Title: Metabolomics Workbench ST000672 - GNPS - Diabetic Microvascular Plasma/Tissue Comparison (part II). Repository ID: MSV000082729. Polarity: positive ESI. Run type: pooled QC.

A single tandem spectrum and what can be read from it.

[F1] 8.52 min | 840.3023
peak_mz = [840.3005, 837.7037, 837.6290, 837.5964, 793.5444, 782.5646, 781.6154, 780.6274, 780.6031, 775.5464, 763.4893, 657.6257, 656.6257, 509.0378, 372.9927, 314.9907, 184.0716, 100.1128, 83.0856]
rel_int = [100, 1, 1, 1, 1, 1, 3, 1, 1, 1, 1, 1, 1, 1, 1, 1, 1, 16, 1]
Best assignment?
Fragments with one fitting formula: 100.1128 C6H14N+, 83.0856 C6H11+.
